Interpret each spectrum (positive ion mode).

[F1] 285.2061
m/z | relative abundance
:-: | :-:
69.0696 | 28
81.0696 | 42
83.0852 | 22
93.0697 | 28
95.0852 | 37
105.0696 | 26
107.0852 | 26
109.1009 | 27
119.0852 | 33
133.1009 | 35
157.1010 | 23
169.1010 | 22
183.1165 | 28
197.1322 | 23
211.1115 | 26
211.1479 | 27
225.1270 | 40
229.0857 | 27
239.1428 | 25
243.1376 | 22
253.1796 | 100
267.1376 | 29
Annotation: Likely formula C16H28O4 ([M+H]+, ion C16H29O4+). Elutes at 9.1 min.
Fragment ions: 69.0696 = C5H9+; 81.0696 = C6H9+; 83.0852 = C6H11+; 93.0697 = C7H9+; 95.0852 = C7H11+; 105.0696 = C8H9+; 107.0852 = C8H11+; 109.1009 = C8H13+; 119.0852 = C9H11+; 133.1009 = C10H13+; 169.1010 = C13H13+; 183.1165 = C14H15+; 197.1322 = C15H17+ (CH12O4 lost); 253.1796 = C15H25O3+ (CH4O lost)

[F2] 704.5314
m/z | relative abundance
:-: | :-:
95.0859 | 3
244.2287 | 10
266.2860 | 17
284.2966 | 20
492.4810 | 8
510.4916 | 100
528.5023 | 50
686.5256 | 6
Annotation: Tentative composition C38H74NO10+. A better scan would help confirm this. Elutes at 9.9 min.

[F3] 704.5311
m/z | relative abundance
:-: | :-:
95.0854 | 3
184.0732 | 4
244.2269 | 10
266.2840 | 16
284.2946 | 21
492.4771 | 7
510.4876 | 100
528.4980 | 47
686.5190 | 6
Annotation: [M+H]+ of C38H73NO10; a weak lead is Alpha-Galactouronosylceramide II, CCCCCCCCCCCCCCCC(O)C(COC1OC(C(=O)O)C(O)C(O)C1O)NC(=O)C(O)CCCCCCCCCCCC or something close to it. Class: Sphingolipids. Elutes at 9.6 min.
Fragment ions: 244.2269 = C14H30NO2+; 266.2840 = C18H36N+; 284.2946 = C18H38NO+; 492.4771 = C32H62NO2+; 510.4876 = C32H64NO3+; 528.4980 = C32H66NO4+; 686.5190 = C38H72NO9+ (H2O lost)
Possible structures for C38H73NO10 [M+H]+ (probability): 69% Alpha-Galactouronosylceramide II, CCCCCCCCCCCCCCCC(O)C(COC1OC(C(=O)O)C(O)C(O)C1O)NC(=O)C(O)CCCCCCCCCCCC; 31% other

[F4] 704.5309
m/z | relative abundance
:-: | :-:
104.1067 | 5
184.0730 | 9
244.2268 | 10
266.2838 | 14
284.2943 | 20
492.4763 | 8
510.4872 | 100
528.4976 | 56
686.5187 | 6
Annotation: [M+H]+ of C38H73NO10; a weak lead is Alpha-Galactouronosylceramide II, CCCCCCCCCCCCCCCC(O)C(COC1OC(C(=O)O)C(O)C(O)C1O)NC(=O)C(O)CCCCCCCCCCCC or something close to it. Class: Sphingolipids. Elutes at 9.5 min.
Fragment ions: 104.1067 = C5H14NO+; 244.2268 = C14H30NO2+; 266.2838 = C18H36N+; 284.2943 = C18H38NO+; 492.4763 = C32H62NO2+; 510.4872 = C32H64NO3+; 528.4976 = C32H66NO4+; 686.5187 = C38H72NO9+ (H2O lost)
Possible structures for C38H73NO10 [M+H]+ (probability): 69% Alpha-Galactouronosylceramide II, CCCCCCCCCCCCCCCC(O)C(COC1OC(C(=O)O)C(O)C(O)C1O)NC(=O)C(O)CCCCCCCCCCCC; 31% other

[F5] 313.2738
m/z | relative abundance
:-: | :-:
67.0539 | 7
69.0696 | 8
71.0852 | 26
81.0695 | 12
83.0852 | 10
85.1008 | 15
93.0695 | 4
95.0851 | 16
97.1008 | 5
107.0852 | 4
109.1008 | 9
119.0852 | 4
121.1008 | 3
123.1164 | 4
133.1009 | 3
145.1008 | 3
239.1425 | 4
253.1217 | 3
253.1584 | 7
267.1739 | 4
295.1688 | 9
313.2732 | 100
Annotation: Tentatively the lipid MG 16:0 (C19H38O4, [M+H-H2O]+). Elutes at 9.5 min.
Fragment ions: 67.0539 = C5H7+; 69.0696 = C5H9+; 71.0852 = C5H11+; 81.0695 = C6H9+; 83.0852 = C6H11+; 85.1008 = C6H13+; 93.0695 = C7H9+; 95.0851 = C7H11+; 97.1008 = C7H13+; 107.0852 = C8H11+; 109.1008 = C8H13+; 119.0852 = C9H11+; 121.1008 = C9H13+; 123.1164 = C9H15+; 133.1009 = C10H13+; 145.1008 = C11H13+; 313.2732 = C19H37O3+ (precursor)

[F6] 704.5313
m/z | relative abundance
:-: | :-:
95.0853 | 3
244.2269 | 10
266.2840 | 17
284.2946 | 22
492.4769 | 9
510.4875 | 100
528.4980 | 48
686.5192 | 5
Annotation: [M+H]+ of C38H73NO10; a weak lead is Alpha-Galactouronosylceramide II, CCCCCCCCCCCCCCCC(O)C(COC1OC(C(=O)O)C(O)C(O)C1O)NC(=O)C(O)CCCCCCCCCCCC or something close to it. Class: Sphingolipids. Elutes at 9.3 min.
Fragment ions: 244.2269 = C14H30NO2+; 266.2840 = C18H36N+; 284.2946 = C18H38NO+; 492.4769 = C32H62NO2+; 510.4875 = C32H64NO3+; 528.4980 = C32H66NO4+; 686.5192 = C38H72NO9+ (H2O lost)
Possible structures for C38H73NO10 [M+H]+ (probability): 70% Alpha-Galactouronosylceramide II, CCCCCCCCCCCCCCCC(O)C(COC1OC(C(=O)O)C(O)C(O)C1O)NC(=O)C(O)CCCCCCCCCCCC; 30% other

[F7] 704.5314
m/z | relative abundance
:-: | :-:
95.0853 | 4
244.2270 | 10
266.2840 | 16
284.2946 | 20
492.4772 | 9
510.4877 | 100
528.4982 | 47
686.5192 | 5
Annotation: [M+H]+ of C38H73NO10; a weak lead is Alpha-Galactouronosylceramide II, CCCCCCCCCCCCCCCC(O)C(COC1OC(C(=O)O)C(O)C(O)C1O)NC(=O)C(O)CCCCCCCCCCCC or something close to it. Class: Sphingolipids. Elutes at 9.1 min.
Fragment ions: 244.2270 = C14H30NO2+; 266.2840 = C18H36N+; 284.2946 = C18H38NO+; 492.4772 = C32H62NO2+; 510.4877 = C32H64NO3+; 528.4982 = C32H66NO4+; 686.5192 = C38H72NO9+ (H2O lost)
Possible structures for C38H73NO10 [M+H]+ (probability): 69% Alpha-Galactouronosylceramide II, CCCCCCCCCCCCCCCC(O)C(COC1OC(C(=O)O)C(O)C(O)C1O)NC(=O)C(O)CCCCCCCCCCCC; 31% other

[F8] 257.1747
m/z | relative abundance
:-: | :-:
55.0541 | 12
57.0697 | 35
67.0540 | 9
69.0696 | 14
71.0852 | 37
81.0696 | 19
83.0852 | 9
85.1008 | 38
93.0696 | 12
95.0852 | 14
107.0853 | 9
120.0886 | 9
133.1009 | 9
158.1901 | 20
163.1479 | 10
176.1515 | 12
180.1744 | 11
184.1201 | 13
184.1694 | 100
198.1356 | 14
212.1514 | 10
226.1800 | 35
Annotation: Composition C14H25O4+; not identified further. This ion alone may not settle the call. Some main peaks are unassigned, so the spectrum may be mixed. Elutes at 9.6 min.

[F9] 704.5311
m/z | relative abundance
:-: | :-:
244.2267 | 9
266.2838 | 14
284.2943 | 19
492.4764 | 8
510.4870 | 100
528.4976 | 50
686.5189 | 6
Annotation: [M+H]+ of C38H73NO10; a weak lead is Alpha-Galactouronosylceramide II, CCCCCCCCCCCCCCCC(O)C(COC1OC(C(=O)O)C(O)C(O)C1O)NC(=O)C(O)CCCCCCCCCCCC or something close to it. Class: Sphingolipids. Elutes at 9.2 min.
Fragment ions: 244.2267 = C14H30NO2+; 266.2838 = C18H36N+; 284.2943 = C18H38NO+; 492.4764 = C32H62NO2+; 510.4870 = C32H64NO3+; 528.4976 = C32H66NO4+; 686.5189 = C38H72NO9+ (H2O lost)
Possible structures for C38H73NO10 [M+H]+ (probability): 69% Alpha-Galactouronosylceramide II, CCCCCCCCCCCCCCCC(O)C(COC1OC(C(=O)O)C(O)C(O)C1O)NC(=O)C(O)CCCCCCCCCCCC; 31% other

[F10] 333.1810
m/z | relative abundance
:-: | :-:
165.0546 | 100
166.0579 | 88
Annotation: [M+H]+ of C18H24N2O4, probably Isoxaben, CCC(C)(CC)c1cc(NC(=O)c2c(OC)cccc2OC)on1. Elutes at 9.2 min.
Fragment ions: 165.0546 = C9H9O3+ (piece *C(=O)c1c(OC)cccc1OC)
Possible structures for C18H24N2O4 [M+H]+ (probability): 85% Isoxaben, CCC(C)(CC)c1cc(NC(=O)c2c(OC)cccc2OC)on1; 15% other

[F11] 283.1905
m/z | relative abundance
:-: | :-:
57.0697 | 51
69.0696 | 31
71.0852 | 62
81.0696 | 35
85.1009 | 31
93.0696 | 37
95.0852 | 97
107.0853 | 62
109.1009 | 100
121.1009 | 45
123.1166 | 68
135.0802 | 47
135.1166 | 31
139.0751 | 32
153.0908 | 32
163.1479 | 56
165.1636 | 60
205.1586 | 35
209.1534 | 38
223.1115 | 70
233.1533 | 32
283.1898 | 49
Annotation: Likely formula C16H26O4 ([M+H]+, ion C16H27O4+). Elutes at 9.8 min.
Fragment ions: 57.0697 = C4H9+; 69.0696 = C5H9+; 71.0852 = C5H11+; 81.0696 = C6H9+; 85.1009 = C6H13+; 93.0696 = C7H9+; 95.0852 = C7H11+; 107.0853 = C8H11+; 109.1009 = C8H13+; 121.1009 = C9H13+; 123.1166 = C9H15+; 135.0802 = C9H11O+; 135.1166 = C10H15+; 139.0751 = C8H11O2+; 153.0908 = C9H13O2+; 163.1479 = C12H19+; 165.1636 = C12H21+; 205.1586 = C14H21O+ (C2H6O3 lost); 209.1534 = C13H21O2+ (C3H6O2 lost); 233.1533 = C15H21O2+ (CH6O2 lost); 283.1898 = C16H27O4+ (precursor)

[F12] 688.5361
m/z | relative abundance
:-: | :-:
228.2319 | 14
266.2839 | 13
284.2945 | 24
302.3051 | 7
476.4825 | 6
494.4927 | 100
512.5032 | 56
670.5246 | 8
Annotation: [M+H]+ of C38H73NO9; probably alpha-glucuronyl ceramide, CCCCCCCCCCCCCCCC(O)C(COC1OC(C(=O)O)C(O)C(O)C1O)NC(=O)CCCCCCCCCCCCC or a near isomer. Class: Sphingolipids. Elutes at 9.8 min.
Fragment ions: 228.2319 = C14H30NO+; 266.2839 = C18H36N+; 284.2945 = C18H38NO+; 302.3051 = C18H40NO2+; 476.4825 = C32H62NO+; 494.4927 = C32H64NO2+; 512.5032 = C32H66NO3+; 670.5246 = C38H72NO8+ (H2O lost)
Possible structures for C38H73NO9 [M+H]+ (probability): 75% alpha-glucuronyl ceramide, CCCCCCCCCCCCCCCC(O)C(COC1OC(C(=O)O)C(O)C(O)C1O)NC(=O)CCCCCCCCCCCCC; 25% other

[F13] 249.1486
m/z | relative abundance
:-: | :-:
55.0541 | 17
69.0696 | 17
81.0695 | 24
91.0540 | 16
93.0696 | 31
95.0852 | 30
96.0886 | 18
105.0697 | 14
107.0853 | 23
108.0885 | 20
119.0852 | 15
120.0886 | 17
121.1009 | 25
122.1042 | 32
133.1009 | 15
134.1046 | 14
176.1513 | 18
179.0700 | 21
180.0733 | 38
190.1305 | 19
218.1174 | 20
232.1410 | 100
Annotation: Likely formula C15H20O3 ([M+H]+, ion C15H21O3+). Some main peaks are unassigned, so the spectrum may be mixed. Elutes at 9.4 min.

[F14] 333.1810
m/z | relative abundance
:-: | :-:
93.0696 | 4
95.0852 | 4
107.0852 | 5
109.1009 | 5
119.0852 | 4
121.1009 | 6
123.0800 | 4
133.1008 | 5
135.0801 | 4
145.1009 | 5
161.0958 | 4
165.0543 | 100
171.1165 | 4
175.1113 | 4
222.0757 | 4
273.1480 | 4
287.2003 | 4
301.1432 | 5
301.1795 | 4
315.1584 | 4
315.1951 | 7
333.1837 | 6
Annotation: [M+H]+ of C18H24N2O4; probably Isoxaben, CCC(C)(CC)c1cc(NC(=O)c2c(OC)cccc2OC)on1 or a near isomer. Elutes at 9.4 min.
Fragment ions: 93.0696 = C7H9+; 95.0852 = C7H11+; 107.0852 = C8H11+; 109.1009 = C8H13+; 119.0852 = C9H11+; 121.1009 = C9H13+; 123.0800 = C8H11O+; 133.1008 = C10H13+; 145.1009 = C11H13+; 165.0543 = C9H9O3+; 171.1165 = C13H15+; 175.1113 = C12H15O+; 273.1480 = C17H21O3+ (CH4N2O lost); 333.1837 = C18H25N2O4+ (precursor)
Possible structures for C18H24N2O4 [M+H]+ (probability): 18% Isoxaben, CCC(C)(CC)c1cc(NC(=O)c2c(OC)cccc2OC)on1; 82% other

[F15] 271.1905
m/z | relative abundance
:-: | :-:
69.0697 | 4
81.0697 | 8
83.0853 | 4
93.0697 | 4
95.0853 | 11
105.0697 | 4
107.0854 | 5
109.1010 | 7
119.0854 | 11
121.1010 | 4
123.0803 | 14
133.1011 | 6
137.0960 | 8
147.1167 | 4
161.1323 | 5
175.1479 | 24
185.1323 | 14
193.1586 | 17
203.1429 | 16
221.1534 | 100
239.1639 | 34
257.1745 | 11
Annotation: Tentatively the lipid FA 14:2;O2 methyl ester (C15H26O4, [M+H]+). Elutes at 9.3 min.
Fragment ions: 69.0697 = C5H9+; 81.0697 = C6H9+; 83.0853 = C6H11+; 93.0697 = C7H9+; 95.0853 = C7H11+; 105.0697 = C8H9+; 107.0854 = C8H11+; 109.1010 = C8H13+; 119.0854 = C9H11+; 121.1010 = C9H13+; 123.0803 = C8H11O+; 133.1011 = C10H13+; 137.0960 = C9H13O+; 161.1323 = C12H17+; 175.1479 = C13H19+ (C2H8O4 lost); 185.1323 = C14H17+ (CH10O4 lost); 193.1586 = C13H21O+ (C2H6O3 lost); 203.1429 = C14H19O+ (CH8O3 lost); 221.1534 = C14H21O2+ (CH6O2 lost); 239.1639 = C14H23O3+ (CH4O lost); 257.1745 = C14H25O4+ (CH2 lost)

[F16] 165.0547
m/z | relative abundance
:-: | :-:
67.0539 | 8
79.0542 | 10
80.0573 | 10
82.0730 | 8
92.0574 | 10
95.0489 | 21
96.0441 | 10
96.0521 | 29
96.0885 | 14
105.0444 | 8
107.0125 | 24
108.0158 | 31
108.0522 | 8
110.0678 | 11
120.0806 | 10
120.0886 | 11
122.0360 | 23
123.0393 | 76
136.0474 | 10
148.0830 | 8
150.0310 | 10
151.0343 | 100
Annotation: Losses from the precursor: C3H2O3 to 79.0542. Low-mass fragments fit 105.0444 C6H5N2+, 96.0441 C5H6NO+, 95.0489 C6H7O+, 79.0542 C6H7+, 67.0539 C5H7+. Formula: undetermined. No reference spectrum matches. Elutes at 9.3 min.

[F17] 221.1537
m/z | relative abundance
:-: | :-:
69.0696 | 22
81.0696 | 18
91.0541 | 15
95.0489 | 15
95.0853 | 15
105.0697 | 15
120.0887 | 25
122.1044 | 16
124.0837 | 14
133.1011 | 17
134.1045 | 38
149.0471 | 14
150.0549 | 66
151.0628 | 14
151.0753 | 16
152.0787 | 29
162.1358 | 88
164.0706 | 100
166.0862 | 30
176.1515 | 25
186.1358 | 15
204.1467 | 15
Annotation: Tentative composition C14H21O2+. Some main peaks are unassigned, so the spectrum may be mixed. Elutes at 9.2 min.

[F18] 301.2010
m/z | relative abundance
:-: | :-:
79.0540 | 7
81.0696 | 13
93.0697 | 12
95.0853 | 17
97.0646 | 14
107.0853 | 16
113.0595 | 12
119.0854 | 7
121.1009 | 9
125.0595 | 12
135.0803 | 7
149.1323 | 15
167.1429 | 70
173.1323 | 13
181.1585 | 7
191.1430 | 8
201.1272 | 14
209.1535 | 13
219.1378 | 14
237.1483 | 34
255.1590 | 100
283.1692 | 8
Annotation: Likely formula C16H28O5 ([M+H]+, ion C16H29O5+). Elutes at 9.5 min.
Fragment ions: 79.0540 = C6H7+; 81.0696 = C6H9+; 93.0697 = C7H9+; 95.0853 = C7H11+; 97.0646 = C6H9O+; 107.0853 = C8H11+; 113.0595 = C6H9O2+; 119.0854 = C9H11+; 121.1009 = C9H13+; 125.0595 = C7H9O2+; 135.0803 = C9H11O+; 149.1323 = C11H17+; 167.1429 = C11H19O+; 173.1323 = C13H17+; 181.1585 = C12H21O+; 191.1430 = C13H19O+; 201.1272 = C14H17O+; 209.1535 = C13H21O2+ (C3H8O3 lost); 219.1378 = C14H19O2+ (C2H10O3 lost); 237.1483 = C14H21O3+ (C2H8O2 lost); 255.1590 = C14H23O4+ (C2H6O lost)

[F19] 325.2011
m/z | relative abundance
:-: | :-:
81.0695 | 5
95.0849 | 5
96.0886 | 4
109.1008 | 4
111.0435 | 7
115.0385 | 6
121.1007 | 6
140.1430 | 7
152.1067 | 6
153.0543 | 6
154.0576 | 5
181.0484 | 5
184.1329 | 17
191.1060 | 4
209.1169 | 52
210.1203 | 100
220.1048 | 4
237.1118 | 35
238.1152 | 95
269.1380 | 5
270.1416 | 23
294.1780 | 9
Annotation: Tentative composition C18H29O5+. A better scan would help confirm this. Some main peaks are unassigned, so the spectrum may be mixed. Elutes at 9.8 min.

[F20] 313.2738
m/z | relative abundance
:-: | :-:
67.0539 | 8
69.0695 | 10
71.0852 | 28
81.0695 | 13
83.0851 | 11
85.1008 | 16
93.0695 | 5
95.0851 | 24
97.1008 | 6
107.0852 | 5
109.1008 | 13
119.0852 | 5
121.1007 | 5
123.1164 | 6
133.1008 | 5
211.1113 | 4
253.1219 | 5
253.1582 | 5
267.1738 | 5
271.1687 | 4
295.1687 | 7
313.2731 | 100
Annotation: Tentatively the lipid MG 16:0 (C19H38O4, [M+H-H2O]+). Elutes at 9.6 min.
Fragment ions: 67.0539 = C5H7+; 69.0695 = C5H9+; 71.0852 = C5H11+; 81.0695 = C6H9+; 83.0851 = C6H11+; 85.1008 = C6H13+; 93.0695 = C7H9+; 95.0851 = C7H11+; 97.1008 = C7H13+; 107.0852 = C8H11+; 109.1008 = C8H13+; 119.0852 = C9H11+; 121.1007 = C9H13+; 123.1164 = C9H15+; 133.1008 = C10H13+; 313.2731 = C19H37O3+ (precursor)

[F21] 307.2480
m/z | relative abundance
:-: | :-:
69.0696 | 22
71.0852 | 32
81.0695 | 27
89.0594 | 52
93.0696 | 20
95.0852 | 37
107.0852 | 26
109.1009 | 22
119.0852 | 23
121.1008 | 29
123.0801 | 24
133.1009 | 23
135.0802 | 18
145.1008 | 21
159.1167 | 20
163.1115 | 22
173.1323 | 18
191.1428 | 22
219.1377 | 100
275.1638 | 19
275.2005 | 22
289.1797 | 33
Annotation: Likely formula C16H34O5 ([M+H]+, ion C16H35O5+). A better scan would help confirm this. Elutes at 9.1 min.
Fragment ions: 69.0696 = C5H9+; 71.0852 = C5H11+; 81.0695 = C6H9+; 89.0594 = C4H9O2+; 93.0696 = C7H9+; 95.0852 = C7H11+; 107.0852 = C8H11+; 109.1009 = C8H13+; 119.0852 = C9H11+; 121.1008 = C9H13+; 123.0801 = C8H11O+; 133.1009 = C10H13+; 135.0802 = C9H11O+; 145.1008 = C11H13+; 159.1167 = C12H15+; 163.1115 = C11H15O+; 191.1428 = C13H19O+

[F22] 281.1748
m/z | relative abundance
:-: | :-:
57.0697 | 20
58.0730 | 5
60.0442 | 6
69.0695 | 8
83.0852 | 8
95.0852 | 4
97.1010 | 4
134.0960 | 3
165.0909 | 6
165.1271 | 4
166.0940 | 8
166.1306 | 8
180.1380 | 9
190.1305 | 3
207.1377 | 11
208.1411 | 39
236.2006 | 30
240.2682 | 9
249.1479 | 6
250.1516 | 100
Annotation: Tentative composition C16H25O4+. Some main peaks are unassigned, so the spectrum may be mixed. Elutes at 9.2 min.

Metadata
MS platform: Orbitrap Fusion Lumos
Method: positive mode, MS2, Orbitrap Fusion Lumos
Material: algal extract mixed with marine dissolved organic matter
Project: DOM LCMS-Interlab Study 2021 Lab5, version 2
